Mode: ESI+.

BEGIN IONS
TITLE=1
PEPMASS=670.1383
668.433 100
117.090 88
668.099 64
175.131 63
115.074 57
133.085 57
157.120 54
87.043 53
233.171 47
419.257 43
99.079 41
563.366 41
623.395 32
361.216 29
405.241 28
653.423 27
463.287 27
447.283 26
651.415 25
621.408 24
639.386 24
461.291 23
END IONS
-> Fragments with one fitting formula: 87.043 C4H7O2+. RT = 10.1 min

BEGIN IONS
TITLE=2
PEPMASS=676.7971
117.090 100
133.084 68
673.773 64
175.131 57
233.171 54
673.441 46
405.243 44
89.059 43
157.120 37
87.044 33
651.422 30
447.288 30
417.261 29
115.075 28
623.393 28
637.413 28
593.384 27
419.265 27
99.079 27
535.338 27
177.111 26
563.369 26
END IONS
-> Fragments with one fitting formula: 89.059 C4H9O2+, 87.044 C4H7O2+. RT = 10.3 min

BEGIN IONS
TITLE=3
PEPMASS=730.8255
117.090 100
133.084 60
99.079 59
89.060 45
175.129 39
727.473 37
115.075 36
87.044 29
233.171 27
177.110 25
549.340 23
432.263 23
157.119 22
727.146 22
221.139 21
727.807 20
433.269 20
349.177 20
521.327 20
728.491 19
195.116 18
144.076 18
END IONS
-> Fragments with one fitting formula: 89.060 C4H9O2+, 87.044 C4H7O2+. RT = 9.9 min

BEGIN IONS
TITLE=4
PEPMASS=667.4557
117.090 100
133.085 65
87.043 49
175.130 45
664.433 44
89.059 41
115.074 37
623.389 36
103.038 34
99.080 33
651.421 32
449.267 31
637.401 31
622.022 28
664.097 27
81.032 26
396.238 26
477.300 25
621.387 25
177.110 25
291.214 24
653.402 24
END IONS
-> Fragments with one fitting formula: 103.038 C4H7O3+, 99.080 C6H11O+, 89.059 C4H9O2+. RT = 9.8 min

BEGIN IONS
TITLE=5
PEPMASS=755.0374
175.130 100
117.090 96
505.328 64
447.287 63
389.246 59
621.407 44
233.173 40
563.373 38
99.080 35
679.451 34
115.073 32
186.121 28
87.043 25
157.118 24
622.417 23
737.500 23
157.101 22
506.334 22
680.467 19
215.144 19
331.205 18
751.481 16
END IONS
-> Fragments with one fitting formula: 157.101 C12H13+, 87.043 C4H7O2+. RT = 9.9 min

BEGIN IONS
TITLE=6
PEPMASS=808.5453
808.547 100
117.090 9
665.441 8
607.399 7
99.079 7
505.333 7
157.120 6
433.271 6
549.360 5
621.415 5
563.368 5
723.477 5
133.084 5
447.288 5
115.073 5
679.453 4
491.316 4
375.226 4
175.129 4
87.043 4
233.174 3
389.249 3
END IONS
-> Fragments with one fitting formula: 87.043 C4H7O2+. RT = 10.0 min

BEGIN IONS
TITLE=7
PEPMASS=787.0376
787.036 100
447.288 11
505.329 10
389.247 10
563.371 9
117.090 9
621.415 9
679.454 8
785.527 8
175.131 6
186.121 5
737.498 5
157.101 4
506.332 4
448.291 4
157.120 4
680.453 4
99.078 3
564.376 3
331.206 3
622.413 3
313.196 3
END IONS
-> Fragments with one fitting formula: 157.101 C12H13+. RT = 10.1 min

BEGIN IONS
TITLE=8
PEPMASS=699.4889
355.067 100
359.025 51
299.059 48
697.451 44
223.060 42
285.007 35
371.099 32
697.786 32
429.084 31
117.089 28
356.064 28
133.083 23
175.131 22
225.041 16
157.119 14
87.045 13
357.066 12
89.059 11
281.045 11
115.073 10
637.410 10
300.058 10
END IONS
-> Fragments with one fitting formula: 89.059 C4H9O2+, 87.045 C4H7O2+. RT = 10.0 min

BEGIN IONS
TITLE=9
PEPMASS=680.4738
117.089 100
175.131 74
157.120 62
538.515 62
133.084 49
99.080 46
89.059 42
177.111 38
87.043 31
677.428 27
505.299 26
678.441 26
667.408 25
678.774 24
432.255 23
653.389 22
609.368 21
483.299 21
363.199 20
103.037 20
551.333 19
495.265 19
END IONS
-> Fragments with one fitting formula: 99.080 C6H11O+, 89.059 C4H9O2+, 87.043 C4H7O2+. RT = 9.8 min

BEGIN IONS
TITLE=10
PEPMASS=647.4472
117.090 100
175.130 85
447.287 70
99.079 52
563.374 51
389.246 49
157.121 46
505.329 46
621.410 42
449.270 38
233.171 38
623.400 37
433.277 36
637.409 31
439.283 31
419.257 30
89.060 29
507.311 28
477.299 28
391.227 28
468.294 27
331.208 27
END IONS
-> Best ion formula, uncertain: C36H64NaO8+. The call may need more than this one scan. Much of the strong signal is not assigned to this ion. RT = 10.4 min

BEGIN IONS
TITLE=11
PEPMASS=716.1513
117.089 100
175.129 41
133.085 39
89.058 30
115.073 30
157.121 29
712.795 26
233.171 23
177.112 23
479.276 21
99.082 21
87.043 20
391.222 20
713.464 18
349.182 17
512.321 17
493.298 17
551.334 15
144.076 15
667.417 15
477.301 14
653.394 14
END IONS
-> Fragments with one fitting formula: 144.076 C5H10N3O2+, 89.058 C4H9O2+, 87.043 C4H7O2+. RT = 9.9 min

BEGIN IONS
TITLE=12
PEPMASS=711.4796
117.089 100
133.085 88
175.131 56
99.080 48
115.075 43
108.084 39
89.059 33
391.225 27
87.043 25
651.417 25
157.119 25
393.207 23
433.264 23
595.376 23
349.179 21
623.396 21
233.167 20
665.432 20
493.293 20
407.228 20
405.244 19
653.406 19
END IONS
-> Fragments with one fitting formula: 115.075 C6H11O2+, 99.080 C6H11O+, 89.059 C4H9O2+, 87.043 C4H7O2+. RT = 9.7 min

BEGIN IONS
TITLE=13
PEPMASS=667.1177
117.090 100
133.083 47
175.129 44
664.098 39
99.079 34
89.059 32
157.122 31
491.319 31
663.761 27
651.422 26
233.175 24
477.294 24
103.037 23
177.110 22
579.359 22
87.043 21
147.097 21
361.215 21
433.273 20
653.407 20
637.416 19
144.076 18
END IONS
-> Fragments with one fitting formula: 157.122 C9H17O2+, 144.076 C5H10N3O2+, 89.059 C4H9O2+, 87.043 C4H7O2+. RT = 9.8 min

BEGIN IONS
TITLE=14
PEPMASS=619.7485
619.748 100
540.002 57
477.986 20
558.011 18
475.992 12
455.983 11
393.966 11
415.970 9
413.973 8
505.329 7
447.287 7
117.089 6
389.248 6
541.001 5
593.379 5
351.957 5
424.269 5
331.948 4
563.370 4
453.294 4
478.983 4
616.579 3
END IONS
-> Likely inorganic or metal-containing ion. Estimated probability 0.80. RT = 10.5 min

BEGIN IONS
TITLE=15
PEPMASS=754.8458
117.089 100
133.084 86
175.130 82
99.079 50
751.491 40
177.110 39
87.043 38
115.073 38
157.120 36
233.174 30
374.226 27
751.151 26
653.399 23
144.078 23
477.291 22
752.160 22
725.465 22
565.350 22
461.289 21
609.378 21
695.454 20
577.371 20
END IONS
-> Fragments with one fitting formula: 87.043 C4H7O2+. RT = 10.3 min

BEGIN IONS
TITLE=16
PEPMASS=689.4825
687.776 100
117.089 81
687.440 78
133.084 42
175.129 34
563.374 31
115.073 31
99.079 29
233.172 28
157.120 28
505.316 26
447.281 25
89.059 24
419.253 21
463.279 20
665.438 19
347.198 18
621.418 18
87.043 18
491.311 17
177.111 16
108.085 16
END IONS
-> Mass differences fit C5H8 to 621.418. Fragments with one fitting formula: 89.059 C4H9O2+, 87.043 C4H7O2+. RT = 10.3 min

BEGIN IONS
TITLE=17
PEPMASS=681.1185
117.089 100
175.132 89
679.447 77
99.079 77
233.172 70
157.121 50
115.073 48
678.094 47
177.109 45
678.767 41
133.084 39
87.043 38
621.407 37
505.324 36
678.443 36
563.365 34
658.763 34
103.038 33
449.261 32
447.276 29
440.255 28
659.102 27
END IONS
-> Fragments with one fitting formula: 103.038 C4H7O3+, 87.043 C4H7O2+. RT = 10.1 min

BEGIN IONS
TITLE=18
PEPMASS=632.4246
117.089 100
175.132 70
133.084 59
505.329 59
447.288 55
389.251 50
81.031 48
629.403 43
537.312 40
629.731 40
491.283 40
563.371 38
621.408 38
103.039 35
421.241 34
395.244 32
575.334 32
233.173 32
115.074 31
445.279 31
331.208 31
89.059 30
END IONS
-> Fragments with one fitting formula: 103.039 C4H7O3+, 89.059 C4H9O2+. RT = 10.0 min

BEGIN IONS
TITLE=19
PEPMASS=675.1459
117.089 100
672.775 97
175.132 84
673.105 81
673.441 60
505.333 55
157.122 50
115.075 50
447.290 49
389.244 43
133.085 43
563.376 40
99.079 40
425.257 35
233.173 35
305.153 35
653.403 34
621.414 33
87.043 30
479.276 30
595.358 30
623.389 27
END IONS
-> Fragments with one fitting formula: 157.122 C9H17O2+, 87.043 C4H7O2+. RT = 10.3 min

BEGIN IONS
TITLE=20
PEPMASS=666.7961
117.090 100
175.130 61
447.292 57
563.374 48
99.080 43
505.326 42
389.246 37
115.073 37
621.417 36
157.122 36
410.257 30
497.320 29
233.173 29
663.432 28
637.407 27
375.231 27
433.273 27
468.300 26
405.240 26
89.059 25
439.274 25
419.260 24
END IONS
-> Fragments with one fitting formula: 89.059 C4H9O2+. RT = 10.6 min

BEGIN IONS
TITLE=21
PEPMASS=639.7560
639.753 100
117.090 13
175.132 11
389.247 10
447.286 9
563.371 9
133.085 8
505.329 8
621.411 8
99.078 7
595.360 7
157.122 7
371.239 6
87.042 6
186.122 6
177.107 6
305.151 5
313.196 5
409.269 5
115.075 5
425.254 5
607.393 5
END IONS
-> Fragments with one fitting formula: 115.075 C6H11O2+. RT = 10.0 min

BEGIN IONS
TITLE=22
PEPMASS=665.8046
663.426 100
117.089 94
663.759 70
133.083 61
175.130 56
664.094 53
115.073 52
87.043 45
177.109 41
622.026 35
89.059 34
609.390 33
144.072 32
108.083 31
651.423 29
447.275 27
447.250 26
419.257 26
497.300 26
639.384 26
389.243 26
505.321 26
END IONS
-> Fragments with one fitting formula: 89.059 C4H9O2+. RT = 9.8 min

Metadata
Source: Rattus norvegicus
Acquired on: impact
Study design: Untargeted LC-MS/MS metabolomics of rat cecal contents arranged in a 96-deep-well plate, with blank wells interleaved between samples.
Preparation in this study: Cecal contents weighed and extracted with added solvent in deep-well plate; C18 reversed-phase UHPLC, Bruker maXis Impact, positive mode LC-MS/MS.
Method: C18 reversed-phase UHPLC, positive mode, Bruker maXis Impact
Material: cecal content
